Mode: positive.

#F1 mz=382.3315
55.0546 (28), 57.0703 (137) "C4H9+", 72.0810 (1000) "C4H10N+", 89.0597 (163), 90.9766 (23), 93.0698 (23), 118.0862 (820) "C5H12NO2+", 121.0649 (163) "C8H9O+", 133.0858 (64), 165.0909 (110) "C10H13O2+", 209.1156 (22), 271.1546 (186), 336.3262 (26), 336.8943 (20)
Annotation?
A weak lead: FA 18:1 amide of valine, C23H43NO3, [M+H]+. (p = 0.57). Retention 8.0 min.

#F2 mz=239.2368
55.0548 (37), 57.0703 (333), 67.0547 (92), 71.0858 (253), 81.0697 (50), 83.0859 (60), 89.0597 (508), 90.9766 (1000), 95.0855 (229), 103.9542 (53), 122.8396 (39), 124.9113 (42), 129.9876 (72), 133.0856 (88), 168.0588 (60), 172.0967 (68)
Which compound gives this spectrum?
Best ion formula, uncertain: C16H31O+. Some main peaks are unassigned, so the spectrum may be mixed. Retention 8.1 min.

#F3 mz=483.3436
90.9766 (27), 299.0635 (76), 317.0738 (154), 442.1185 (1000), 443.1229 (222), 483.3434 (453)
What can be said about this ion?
Best ion formula, uncertain: C29H48NaO4+. Another ion of the same compound would help confirm this. Some main peaks are unassigned, so the spectrum may be mixed. Retention 8.2 min.

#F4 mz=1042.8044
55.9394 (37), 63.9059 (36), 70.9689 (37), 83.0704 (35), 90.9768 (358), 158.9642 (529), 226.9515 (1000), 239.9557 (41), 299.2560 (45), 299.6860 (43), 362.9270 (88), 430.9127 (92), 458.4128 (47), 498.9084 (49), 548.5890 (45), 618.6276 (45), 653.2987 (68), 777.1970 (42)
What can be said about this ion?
Probably not a sample metabolite as such: salt cluster ion, C15H11O26F6Na14+. (p = 0.90). Retention 8.5 min.

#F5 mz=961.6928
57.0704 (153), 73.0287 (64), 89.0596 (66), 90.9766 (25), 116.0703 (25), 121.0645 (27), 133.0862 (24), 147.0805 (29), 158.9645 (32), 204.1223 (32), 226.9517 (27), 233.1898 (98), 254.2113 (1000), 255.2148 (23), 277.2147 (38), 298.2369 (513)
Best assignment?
Fragments with one fitting formula: 89.0596 C4H9O2+, 73.0287 C3H5O2+, 57.0704 C4H9+. Formula: undetermined. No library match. Retention 8.8 min.

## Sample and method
Species: Homo sapiens
Instrument: Q Exactive
Study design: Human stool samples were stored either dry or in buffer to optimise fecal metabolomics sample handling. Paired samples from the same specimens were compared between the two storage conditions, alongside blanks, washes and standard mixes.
Treatment: stored dry (no buffer)
Material: stool
Method: C18 RP UHPLC positive, Q Exactive
Project: Neurogerm Core buffer-stored samples.
MassIVE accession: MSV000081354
